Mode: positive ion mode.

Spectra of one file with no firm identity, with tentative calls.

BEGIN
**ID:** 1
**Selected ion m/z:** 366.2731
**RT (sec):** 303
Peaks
156.0759 [999] [C6H10N3O2+]
110.0670 [608]
45.0322 [149]
95.0478 [130]
149.0267 [130]
351.2075 [130]
END
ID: Tentative composition C20H36N3O3+. Estimated probability 0.54.
Structure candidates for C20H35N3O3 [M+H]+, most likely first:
C14:0 N-Acyl Histidine, CCCCCCCCCCCCCC(=O)NC(Cc1cnc[nH]1)C(=O)O 17%
other 83%

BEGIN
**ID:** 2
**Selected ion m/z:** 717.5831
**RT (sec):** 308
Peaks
576.5654 [999]
558.5638 [371] [C38H72NO+ (loss of C2H10NO5P)]
576.5014 [277]
699.5864 [74] [C40H80N2O5P+ (loss of H2O)]
656.5492 [59]
208.2057 [35]
558.5141 [35]
717.5761 [35]
END
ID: Probably PE-Cer 38:1;O2, C40H81N2O6P, as [M+H]+. Estimated probability 0.76.

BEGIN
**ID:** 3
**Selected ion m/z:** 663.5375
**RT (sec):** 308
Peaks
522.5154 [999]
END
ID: Probably PE-Cer 34:0;O2, C36H75N2O6P, as [M+H]+. Estimated probability 0.72.

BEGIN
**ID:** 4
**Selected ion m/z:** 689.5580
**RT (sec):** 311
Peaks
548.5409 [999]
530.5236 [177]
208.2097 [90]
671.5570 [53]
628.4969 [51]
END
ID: Likely inorganic or metal-containing ion. Estimated probability 0.80.

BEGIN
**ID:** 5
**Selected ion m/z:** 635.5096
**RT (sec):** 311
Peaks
494.4928 [999] [C32H64NO2+ (loss of C2H8NO4P)]
END
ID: Ion C34H72N2O6P+, likely [M+H]+ of C34H71N2O6P; structure open. Estimated probability 0.81.

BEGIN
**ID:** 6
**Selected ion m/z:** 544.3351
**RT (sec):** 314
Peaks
485.2567 [999]
146.9821 [639]
184.0733 [476]
544.3339 [413] [precursor]
339.2960 [166]
86.0969 [136] [C5H12N+]
339.2753 [70]
526.3414 [42]
END
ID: Ion formula C26H52NNaO7P+; adduct and structure open. Likely class: Glycerophospholipids. Estimated probability 1.00.

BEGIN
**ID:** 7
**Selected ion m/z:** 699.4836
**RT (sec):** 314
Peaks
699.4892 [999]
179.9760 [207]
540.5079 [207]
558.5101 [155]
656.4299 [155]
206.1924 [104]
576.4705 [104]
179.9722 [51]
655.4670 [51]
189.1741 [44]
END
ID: Ion formula C36H73KN2O6P+; adduct and structure open. This ion alone may not settle the call.

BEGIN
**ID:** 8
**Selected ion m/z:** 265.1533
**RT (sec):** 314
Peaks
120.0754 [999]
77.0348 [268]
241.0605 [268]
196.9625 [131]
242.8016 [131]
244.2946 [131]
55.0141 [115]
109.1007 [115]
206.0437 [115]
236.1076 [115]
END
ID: Ion formula C14H21N2O3+; adduct and structure open. This scan alone may not settle the call. Some main peaks are unassigned, so the spectrum may be mixed.

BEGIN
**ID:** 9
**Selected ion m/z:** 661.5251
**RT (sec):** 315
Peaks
520.5061 [999] [C34H66NO2+ (loss of C2H8NO4P)]
502.4969 [215] [C34H64NO+ (loss of C2H10NO5P)]
208.2012 [76]
643.5193 [53] [C36H72N2O5P+ (loss of H2O)]
600.4648 [40]
336.3227 [32]
END
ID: Probably PE-Cer 34:1;O2, C36H73N2O6P, as [M+H]+. Estimated probability 0.73.

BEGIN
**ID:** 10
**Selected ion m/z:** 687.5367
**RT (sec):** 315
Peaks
528.5058 [999]
206.1904 [600] [C14H24N+]
546.5219 [268] [C36H68NO2+ (loss of C2H8NO4P)]
669.5115 [47]
364.3553 [37]
669.5477 [37]
END
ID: Probably PE-Cer 36:2;O2, C38H75N2O6P, as [M+H]+. Estimated probability 0.72.

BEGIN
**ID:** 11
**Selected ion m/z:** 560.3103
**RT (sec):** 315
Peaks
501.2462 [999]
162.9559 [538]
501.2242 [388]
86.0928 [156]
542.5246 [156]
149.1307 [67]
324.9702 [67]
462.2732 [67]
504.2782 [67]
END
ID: Tentative composition C26H52KNO7P+.

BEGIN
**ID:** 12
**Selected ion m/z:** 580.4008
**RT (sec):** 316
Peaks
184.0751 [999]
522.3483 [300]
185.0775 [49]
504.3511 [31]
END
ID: Ion C29H59NO8P+, likely [M+H]+ of C29H58NO8P; structure open. Likely class: Glycerophospholipids. Estimated probability 0.75.

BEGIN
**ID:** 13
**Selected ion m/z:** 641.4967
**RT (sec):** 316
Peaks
500.4708 [999]
206.1901 [939] [C14H24N+]
206.1680 [42]
598.4763 [42]
133.0795 [37]
211.0648 [37]
416.1502 [37]
514.1666 [37]
END
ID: Tentative composition C36H70N2O5P+. This ion alone may not settle the call. Estimated probability 0.71.

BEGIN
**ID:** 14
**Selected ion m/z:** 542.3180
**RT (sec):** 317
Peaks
483.2498 [999] [C23H41NaO7P+ (loss of C3H9N)]
184.0732 [832]
146.9803 [649] [C2H5NaO4P+]
542.3193 [415] [precursor]
337.2729 [195]
86.0955 [139] [C5H12N+]
359.2538 [84]
END
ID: Ion C26H50NNaO7P+, likely [M+Na]+ of C26H50NO7P; structure open. Likely class: Glycerophospholipids. Estimated probability 0.85.

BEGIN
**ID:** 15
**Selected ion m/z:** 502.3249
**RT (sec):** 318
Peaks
339.2856 [999] [C21H39O3+ (loss of C5H10NO3P)]
164.0090 [794] [C4H7NO4P+]
459.2572 [772]
120.9670 [341] [C2H2O4P+]
361.2723 [315] [C23H37O3+ (loss of C3H12NO3P)]
502.3219 [90]
109.1037 [30]
135.1151 [30]
169.0867 [30]
203.1803 [30]
END
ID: Tentative composition C26H49NO6P+. This ion alone may not settle the call. Estimated probability 0.68.

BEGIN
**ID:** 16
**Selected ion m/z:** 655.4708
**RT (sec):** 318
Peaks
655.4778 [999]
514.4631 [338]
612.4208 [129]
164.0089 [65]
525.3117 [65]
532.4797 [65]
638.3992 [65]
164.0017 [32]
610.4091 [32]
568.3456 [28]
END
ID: A weak lead: PE-Cer 32:1;O2, C34H69N2O6P, [M+Na]+. This ion alone may not settle the call. Estimated probability 0.67.

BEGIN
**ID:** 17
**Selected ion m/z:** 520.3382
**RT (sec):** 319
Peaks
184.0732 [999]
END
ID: Probably LPC 18:2, C26H50NO7P, as [M+H]+. Estimated probability 0.84.

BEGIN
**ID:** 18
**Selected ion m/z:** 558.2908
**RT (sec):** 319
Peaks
162.9579 [999]
499.2295 [692]
499.1950 [256]
86.0955 [122] [C5H12N+]
END
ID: Ion C26H50KNO7P+, likely [M+K]+ of C26H50NO7P; structure open. Estimated probability 0.72.

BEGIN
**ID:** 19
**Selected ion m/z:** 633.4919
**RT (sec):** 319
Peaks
492.4797 [999] [C32H62NO2+ (loss of C2H8NO4P)]
474.4621 [313] [C32H60NO+ (loss of C2H10NO5P)]
208.2035 [127] [C14H26N+]
615.4865 [59] [C34H68N2O5P+ (loss of H2O)]
572.4396 [54] [C32H63NO5P+ (loss of C2H7NO)]
572.4261 [30]
END
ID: Probably PE-Cer 32:1;O2, C34H69N2O6P, as [M+H]+. Estimated probability 0.74.

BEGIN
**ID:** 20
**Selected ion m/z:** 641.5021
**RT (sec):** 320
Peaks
206.1904 [999] [C14H24N+]
500.4903 [829]
189.1664 [40]
END
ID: A weak lead: PE-Cer 34:2;O2, C36H71N2O6P, [M+H-H2O]+. Estimated probability 0.55.

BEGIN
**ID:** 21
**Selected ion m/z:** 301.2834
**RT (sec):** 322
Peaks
240.2309 [999] [C15H30NO+ (loss of C2H7NO)]
183.1703 [60]
58.0631 [30]
END
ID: Ion C17H37N2O2+, likely [M+H]+ of C17H36N2O2; structure open. Estimated probability 0.80.
Structure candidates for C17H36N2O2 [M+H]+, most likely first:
lauramidopropyl dimethylamine oxide, CCCCCCCCCCCC(=O)NCCC[N+](C)(C)[O-] 49%
other 51%

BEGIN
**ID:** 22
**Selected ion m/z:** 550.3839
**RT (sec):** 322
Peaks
184.0708 [999]
221.0889 [100]
147.0650 [49] [C6H11O4+]
295.0907 [49]
191.0691 [43] [C11H11O3+]
END
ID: Tentative composition C28H57NO7P+. Likely class: Glycerophospholipids. Estimated probability 0.78.

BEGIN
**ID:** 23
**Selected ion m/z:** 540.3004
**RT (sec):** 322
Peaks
481.2264 [999] [C23H39NaO7P+ (loss of C3H9N)]
146.9787 [733]
481.2202 [565]
184.0752 [308]
357.2310 [270]
335.2488 [235]
524.3640 [144]
86.0969 [117] [C5H12N+]
104.1030 [94]
59.0582 [47]
END
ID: Probably LPC 18:3, C26H48NO7P, as [M+Na]+. This ion alone may not settle the call. Estimated probability 0.79.

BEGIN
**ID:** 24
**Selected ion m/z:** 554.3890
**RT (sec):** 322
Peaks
184.0735 [999]
496.3322 [216]
496.3135 [118] [C22H47N3O7P+ (loss of C4H10)]
104.1046 [35]
END
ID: Tentative composition C26H57N3O7P+. This scan alone may not settle the call. Estimated probability 0.69.

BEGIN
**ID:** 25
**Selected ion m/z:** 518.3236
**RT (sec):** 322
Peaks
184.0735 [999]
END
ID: Ion C26H49NO7P+, likely [M+H]+ of C26H48NO7P; structure open. Likely class: Glycerophospholipids. Estimated probability 0.86.

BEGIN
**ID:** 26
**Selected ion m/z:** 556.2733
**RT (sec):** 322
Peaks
184.0732 [999]
497.2195 [530]
162.9579 [194]
498.3398 [166]
86.0955 [134] [C5H12N+]
185.0737 [134]
186.0788 [134]
371.2312 [100]
497.3321 [100]
83.0781 [33]
END
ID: A weak lead: LPC 18:3, C26H48NO7P, [M+K]+. This ion alone may not settle the call. Estimated probability 0.51.

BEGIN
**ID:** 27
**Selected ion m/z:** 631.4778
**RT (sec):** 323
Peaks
472.4508 [999] [C32H58NO+ (loss of C2H10NO5P)]
206.1925 [940] [C14H24N+]
490.4492 [198]
546.3549 [72]
308.2840 [43]
613.4664 [43] [C34H66N2O5P+ (loss of H2O)]
END
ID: A weak lead: PE-Cer 32:2;O2, C34H67N2O6P, [M+H]+. Estimated probability 0.69.

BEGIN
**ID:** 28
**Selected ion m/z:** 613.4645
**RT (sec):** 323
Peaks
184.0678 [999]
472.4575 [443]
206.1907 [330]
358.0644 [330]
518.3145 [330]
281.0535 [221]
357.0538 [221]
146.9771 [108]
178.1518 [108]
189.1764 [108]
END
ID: Tentative composition C34H66N2O5P+. This ion alone may not settle the call. Some main peaks are unassigned, so the spectrum may be mixed.

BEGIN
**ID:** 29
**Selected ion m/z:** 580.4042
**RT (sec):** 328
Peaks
184.0732 [999]
522.3518 [941] [C26H53NO7P+ (loss of C2H6N2)]
104.1073 [200] [C5H14NO+]
504.3387 [94] [C26H51NO6P+ (loss of C2H8N2O)]
END
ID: Tentative composition C28H59N3O7P+. Estimated probability 0.74.

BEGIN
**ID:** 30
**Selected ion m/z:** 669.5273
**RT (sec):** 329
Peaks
528.5089 [999] [C36H66NO+ (loss of C2H8NO4P)]
206.1883 [407] [C14H24N+]
496.3469 [164]
496.3063 [40]
526.9879 [35]
575.2181 [35]
END
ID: Tentative composition C38H74N2O5P+. This ion alone may not settle the call. Estimated probability 0.77.

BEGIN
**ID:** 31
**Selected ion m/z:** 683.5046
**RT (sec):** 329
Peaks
683.5141 [999] [precursor]
542.4796 [431]
640.4601 [296] [C34H68NNaO6P+ (loss of C2H5N)]
429.0807 [118]
164.0107 [88]
542.5547 [59] [C34H72NO3+ (loss of C2HNNaO3P)]
560.5077 [59]
558.3412 [29]
638.4524 [29] [C34H66NNaO6P+ (loss of C2H7N)]
208.2075 [25] [C14H26N+]
END
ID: A weak lead: PE-Cer 34:1;O2, C36H73N2O6P, [M+Na]+. This ion alone may not settle the call. Estimated probability 0.68.

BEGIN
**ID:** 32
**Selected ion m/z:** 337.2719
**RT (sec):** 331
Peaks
59.0583 [999]
81.0692 [999] [C6H9+]
93.0725 [211]
67.0552 [142] [C5H7+]
69.0699 [142] [C5H9+]
79.0560 [142] [C6H7+]
109.1008 [142] [C8H13+]
279.0911 [142]
55.0517 [70]
67.0483 [70]
END
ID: Ion formula C21H37O3+; adduct and structure open. This scan alone may not settle the call. Estimated probability 0.90.

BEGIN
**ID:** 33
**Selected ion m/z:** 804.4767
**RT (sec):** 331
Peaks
619.4705 [999]
335.2590 [96] [C21H35O3+]
804.4670 [93]
END
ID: Tentative composition C44H71NO10P+. Estimated probability 0.53.

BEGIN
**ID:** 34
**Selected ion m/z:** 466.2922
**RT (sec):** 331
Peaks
325.2714 [999] [C20H37O3+ (loss of C2H8NO4P)]
184.0712 [732] [C5H15NO4P+]
294.3232 [192]
448.3203 [137]
313.2589 [82]
83.0909 [55]
86.0968 [55] [C5H12N+]
97.1003 [55] [C7H13+]
312.3212 [55]
END
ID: Tentative composition C22H45NO7P+. Estimated probability 0.75.
